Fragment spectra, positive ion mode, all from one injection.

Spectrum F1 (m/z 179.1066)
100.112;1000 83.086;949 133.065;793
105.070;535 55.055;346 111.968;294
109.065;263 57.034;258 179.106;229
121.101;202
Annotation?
The ion is C11H15O2+. Possibly formed in the source. Estimated probability 1.00. Eluted at 9.0 min.
Fragment ions: 179.106 = C11H15O2+ (precursor); 133.065 = C9H9O+ (loss of C2H6O); 121.101 = C9H13+ (loss of C2H2O2); 109.065 = C7H9O+ (loss of C4H6O); 105.070 = C8H9+ (loss of C3H6O2); 83.086 = C6H11+ (loss of C5H4O2); 57.034 = C3H5O+ (loss of C8H10O); 55.055 = C4H7+ (loss of C7H8O2)

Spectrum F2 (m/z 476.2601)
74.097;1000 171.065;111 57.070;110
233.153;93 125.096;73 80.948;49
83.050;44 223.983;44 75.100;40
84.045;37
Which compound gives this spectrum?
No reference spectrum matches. Tentative formulas, best first: C21H38N3O9+ (76% of fragment height). Fragments with one fitting formula: 74.097 C4H12N+, 57.070 C4H9+. Eluted at 9.1 min.

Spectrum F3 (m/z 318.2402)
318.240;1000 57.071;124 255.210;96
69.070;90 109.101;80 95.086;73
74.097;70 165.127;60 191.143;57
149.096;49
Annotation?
Ion formula probably C18H33NNaO2+. Another ion of the same compound would help confirm this. Estimated probability 0.83. Eluted at 9.1 min.
Fragment ions: 318.240 = C18H33NNaO2+ (precursor); 191.143 = C13H19O+ (loss of C5H14NNaO); 165.127 = C11H17O+ (loss of C7H16NNaO); 149.096 = C10H13O+ (loss of C8H20NNaO); 109.101 = C8H13+; 95.086 = C7H11+; 74.097 = C4H12N+; 69.070 = C5H9+; 57.071 = C4H9+

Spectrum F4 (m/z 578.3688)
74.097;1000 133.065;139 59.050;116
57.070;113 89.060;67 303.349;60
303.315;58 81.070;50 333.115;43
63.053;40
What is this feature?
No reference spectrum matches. Tentative formulas, best first: C32H52NO8+ (54% of fragment height). Under C32H52NO8+: assigned ions: 133.065 C9H9O+, 81.070 C6H9+, 59.050 C3H7O+, 57.070 C4H9+. Eluted at 9.1 min.

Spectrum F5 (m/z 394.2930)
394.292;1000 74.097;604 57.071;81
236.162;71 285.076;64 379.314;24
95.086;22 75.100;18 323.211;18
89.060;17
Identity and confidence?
C21H41NNaO4+; most likely C21H41NO4 as [M+Na]+. No structure assigned. Another ion of the same compound would help confirm this. Estimated probability 0.75. Eluted at 9.2 min.
Fragment ions: 394.292 = C21H41NNaO4+ (precursor); 74.097 = C4H12N+; 57.071 = C4H9+

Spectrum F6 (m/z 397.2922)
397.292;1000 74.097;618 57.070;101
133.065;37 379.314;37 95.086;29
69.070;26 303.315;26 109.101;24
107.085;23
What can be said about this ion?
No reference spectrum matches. No confident formula. Fragments with one fitting formula: 74.097 C4H12N+, 57.070 C4H9+. Eluted at 9.2 min.

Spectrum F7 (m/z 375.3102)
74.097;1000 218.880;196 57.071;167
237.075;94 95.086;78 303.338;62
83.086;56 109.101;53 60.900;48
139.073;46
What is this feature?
Ion formula probably C21H43O5+. Another ion of the same compound would help confirm this. Much of the strong signal is not assigned to this ion. Eluted at 9.2 min.

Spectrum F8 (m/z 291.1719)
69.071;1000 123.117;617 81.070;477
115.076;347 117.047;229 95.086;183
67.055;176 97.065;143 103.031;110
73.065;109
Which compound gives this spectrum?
Ion formula probably C16H28KO2+. Another ion of the same compound would help confirm this. Estimated probability 0.89. Eluted at 9.2 min.
Fragment ions: 123.117 = C9H15+ (loss of C7H13KO2); 115.076 = C6H11O2+ (loss of C10H17K); 97.065 = C6H9O+ (loss of C10H19KO); 95.086 = C7H11+ (loss of C9H17KO2); 81.070 = C6H9+; 73.065 = C4H9O+; 69.071 = C5H9+; 67.055 = C5H7+

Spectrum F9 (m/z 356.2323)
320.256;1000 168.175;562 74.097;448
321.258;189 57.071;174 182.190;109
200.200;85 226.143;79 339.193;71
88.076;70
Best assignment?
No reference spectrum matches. No confident formula. Neutral losses: HCl to 320.256. Fragments with one fitting formula: 88.076 C4H10NO+, 74.097 C4H12N+. Eluted at 9.3 min.

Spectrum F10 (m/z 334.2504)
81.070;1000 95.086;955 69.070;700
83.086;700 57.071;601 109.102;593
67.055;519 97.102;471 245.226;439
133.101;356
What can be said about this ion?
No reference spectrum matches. No confident formula. Fragments with one fitting formula: 133.101 C10H13+, 109.102 C8H13+, 97.102 C7H13+, 95.086 C7H11+, 83.086 C6H11+, 81.070 C6H9+, 69.070 C5H9+, 67.055 C5H7+, 57.071 C4H9+. Eluted at 9.3 min.

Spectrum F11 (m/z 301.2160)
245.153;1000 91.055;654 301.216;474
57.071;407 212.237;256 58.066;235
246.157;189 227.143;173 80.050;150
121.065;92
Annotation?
C20H29O2+; most likely C20H28O2 as [M+H]+. No structure assigned. Estimated probability 0.89. Eluted at 9.3 min.
Candidates for C20H28O2 [M+H]+, with the chance of each: 0.31 tebufelone, C#CCCCC(=O)c1cc(C(C)(C)C)c(O)c(C(C)(C)C)c1; 0.04 C=CC1c2cc(OC)c(OC)c(C)c2C(C=C(C)C)CC1C; 0.65 none of these
Fragment ions: 301.216 = C20H29O2+ (precursor); 245.153 = C16H21O2+ (loss of C4H8); 121.065 = C8H9O+ (loss of C12H20O); 91.055 = C7H7+; 57.071 = C4H9+

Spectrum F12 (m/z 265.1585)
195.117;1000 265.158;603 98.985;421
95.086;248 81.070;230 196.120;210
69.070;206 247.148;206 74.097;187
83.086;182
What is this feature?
Ion formula probably C19H21O+. Estimated probability 0.88. Eluted at 9.4 min.
Fragment ions: 265.158 = C19H21O+ (precursor); 195.117 = C15H15+ (loss of C4H6O); 95.086 = C7H11+ (loss of C12H10O); 83.086 = C6H11+ (loss of C13H10O); 81.070 = C6H9+ (loss of C13H12O); 69.070 = C5H9+ (loss of C14H12O)

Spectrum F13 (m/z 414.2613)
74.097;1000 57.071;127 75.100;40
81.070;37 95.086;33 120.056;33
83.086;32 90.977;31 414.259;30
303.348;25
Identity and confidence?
Ion formula probably C23H37NNaO4+. Another ion of the same compound would help confirm this. Estimated probability 0.68. Eluted at 9.4 min.
Fragment ions: 414.259 = C23H37NNaO4+ (precursor); 74.097 = C4H12N+; 57.071 = C4H9+

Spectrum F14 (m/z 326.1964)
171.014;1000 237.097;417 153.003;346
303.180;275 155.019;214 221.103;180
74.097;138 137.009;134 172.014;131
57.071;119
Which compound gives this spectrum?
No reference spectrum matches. No confident formula. Fragments with one fitting formula: 74.097 C4H12N+, 57.071 C4H9+. Eluted at 9.4 min.

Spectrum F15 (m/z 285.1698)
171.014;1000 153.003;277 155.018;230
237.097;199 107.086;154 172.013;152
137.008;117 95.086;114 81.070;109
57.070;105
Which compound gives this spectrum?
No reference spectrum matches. No confident formula. Fragments with one fitting formula: 107.086 C8H11+, 95.086 C7H11+, 81.070 C6H9+, 57.070 C4H9+. Eluted at 9.4 min.

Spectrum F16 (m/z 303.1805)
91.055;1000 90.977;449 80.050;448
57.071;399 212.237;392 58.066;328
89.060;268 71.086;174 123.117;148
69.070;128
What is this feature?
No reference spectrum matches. No confident formula. Neutral losses: C6H12O6 to 123.117. Fragments with one fitting formula: 91.055 C7H7+, 89.060 C4H9O2+, 80.050 C5H6N+, 71.086 C5H11+, 69.070 C5H9+, 58.066 C3H8N+. Commonly read as 91.055 (benzyl or tropylium), 89.060 (polyethylene glycol unit), though other structures fit. Eluted at 9.4 min.

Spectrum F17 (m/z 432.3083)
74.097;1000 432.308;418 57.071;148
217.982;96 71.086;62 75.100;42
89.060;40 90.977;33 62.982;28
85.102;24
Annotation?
Ion formula probably C24H43NNaO4+. Another ion of the same compound would help confirm this. Estimated probability 0.77. Eluted at 9.4 min.
Fragment ions: 432.308 = C24H43NNaO4+ (precursor); 74.097 = C4H12N+; 71.086 = C5H11+; 57.071 = C4H9+

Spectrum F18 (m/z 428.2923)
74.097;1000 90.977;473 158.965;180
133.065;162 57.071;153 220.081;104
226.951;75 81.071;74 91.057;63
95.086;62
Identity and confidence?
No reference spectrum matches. No confident formula. Fragments with one fitting formula: 133.065 C9H9O+, 95.086 C7H11+, 81.071 C6H9+, 74.097 C4H12N+. Eluted at 9.4 min.

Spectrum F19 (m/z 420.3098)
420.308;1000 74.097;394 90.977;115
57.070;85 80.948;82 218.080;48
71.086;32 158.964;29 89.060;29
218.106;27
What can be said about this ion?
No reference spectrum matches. Tentative formulas, best first: C25H42NO4+ (50% of fragment height). Fragments with one fitting formula: 89.060 C4H9O2+, 74.097 C4H12N+, 71.086 C5H11+, 57.070 C4H9+. Eluted at 9.4 min.

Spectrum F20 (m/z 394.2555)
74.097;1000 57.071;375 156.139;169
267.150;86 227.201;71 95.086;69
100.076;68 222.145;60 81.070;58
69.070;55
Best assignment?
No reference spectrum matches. No confident formula. Fragments with one fitting formula: 156.139 C9H18NO+, 100.076 C5H10NO+, 95.086 C7H11+, 81.070 C6H9+, 74.097 C4H12N+, 69.070 C5H9+, 57.071 C4H9+. Eluted at 9.4 min.

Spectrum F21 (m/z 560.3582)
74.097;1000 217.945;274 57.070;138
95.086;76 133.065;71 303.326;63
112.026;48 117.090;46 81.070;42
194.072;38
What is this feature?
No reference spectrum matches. No confident formula. Fragments with one fitting formula: 133.065 C9H9O+, 95.086 C7H11+, 74.097 C4H12N+, 57.070 C4H9+. Eluted at 9.5 min.

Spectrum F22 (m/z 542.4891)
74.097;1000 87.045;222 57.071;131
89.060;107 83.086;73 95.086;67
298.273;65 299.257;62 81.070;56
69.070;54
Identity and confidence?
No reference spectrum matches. Tentative formulas, best first: C31H64N3O4+ (75% of fragment height). Fragments with one fitting formula: 95.086 C7H11+, 89.060 C4H9O2+, 87.045 C4H7O2+, 83.086 C6H11+, 81.070 C6H9+, 74.097 C4H12N+, 69.070 C5H9+. Eluted at 9.5 min.

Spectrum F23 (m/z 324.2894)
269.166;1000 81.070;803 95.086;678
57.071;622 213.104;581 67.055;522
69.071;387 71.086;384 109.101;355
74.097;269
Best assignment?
The ion is C20H38NO2+. Estimated probability 1.00. Eluted at 9.6 min.
Fragment ions: 109.101 = C8H13+; 95.086 = C7H11+; 81.070 = C6H9+; 71.086 = C5H11+; 69.071 = C5H9+; 67.055 = C5H7+; 57.071 = C4H9+

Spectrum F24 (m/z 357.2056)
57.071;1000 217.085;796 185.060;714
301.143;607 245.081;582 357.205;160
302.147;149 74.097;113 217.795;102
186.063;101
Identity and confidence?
C22H29O4+; most likely C22H28O4 as [M+H]+. No structure assigned. Eluted at 9.6 min.

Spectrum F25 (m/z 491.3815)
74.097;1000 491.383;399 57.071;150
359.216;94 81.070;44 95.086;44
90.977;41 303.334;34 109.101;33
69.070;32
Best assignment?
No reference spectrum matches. No confident formula. Fragments with one fitting formula: 74.097 C4H12N+, 57.071 C4H9+. Eluted at 9.6 min.

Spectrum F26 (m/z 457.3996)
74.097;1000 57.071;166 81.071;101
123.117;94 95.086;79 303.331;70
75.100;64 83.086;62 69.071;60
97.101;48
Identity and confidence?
Ion formula probably C26H53N2O4+. Another ion of the same compound would help confirm this. Estimated probability 0.61. Eluted at 9.7 min.
Fragment ions: 123.117 = C9H15+; 97.101 = C7H13+; 95.086 = C7H11+; 83.086 = C6H11+; 81.071 = C6H9+; 74.097 = C4H12N+; 69.071 = C5H9+; 57.071 = C4H9+

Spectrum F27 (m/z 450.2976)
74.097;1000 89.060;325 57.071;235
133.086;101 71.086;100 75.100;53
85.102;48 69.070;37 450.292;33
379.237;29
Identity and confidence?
C24H45KNO4+; most likely C24H45NO4 as [M+K]+. No structure assigned. Another ion of the same compound would help confirm this. Estimated probability 0.74. Eluted at 9.7 min.
Fragment ions: 85.102 = C6H13+; 74.097 = C4H12N+; 71.086 = C5H11+; 57.071 = C4H9+

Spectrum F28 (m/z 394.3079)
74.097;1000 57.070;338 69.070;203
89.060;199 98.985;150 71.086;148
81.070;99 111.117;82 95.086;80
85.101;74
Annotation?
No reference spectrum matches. Tentative formulas, best first: C20H45NO4P+ (84% of fragment height). Under C20H45NO4P+: fragments: 111.117 C8H15+, 98.985 H4O4P+, 95.086 C7H11+, 85.101 C6H13+, 81.070 C6H9+, 74.097 C4H12N+, 71.086 C5H11+, 69.070 C5H9+, 57.070 C4H9+. Eluted at 9.7 min.

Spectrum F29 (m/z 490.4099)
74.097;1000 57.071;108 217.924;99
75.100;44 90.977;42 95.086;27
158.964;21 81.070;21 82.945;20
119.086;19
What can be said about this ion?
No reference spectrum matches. Tentative formulas, best first: C27H56NO6+ (41% of fragment height). Fragments with one fitting formula: 74.097 C4H12N+. Eluted at 9.7 min.

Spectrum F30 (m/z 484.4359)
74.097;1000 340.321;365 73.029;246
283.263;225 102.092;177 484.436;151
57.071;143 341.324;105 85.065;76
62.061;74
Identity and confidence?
Ion formula probably C29H58NO4+. Estimated probability 0.68. Eluted at 9.7 min.
Fragment ions: 484.436 = C29H58NO4+ (precursor); 283.263 = C18H35O2+; 85.065 = C5H9O+; 73.029 = C3H5O2+; 57.071 = C4H9+

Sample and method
Source given for the study: environmental samples
Acquired on: Q Exactive HF
Preparation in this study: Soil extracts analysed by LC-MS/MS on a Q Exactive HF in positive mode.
Setting: forest
Method: positive mode LC-MS/MS, Q Exactive HF
Material: forest soil
Project: Tuebingen Forest Soil Meta-Metabolome
Keywords: Soil, Meta-Metabolome
MassIVE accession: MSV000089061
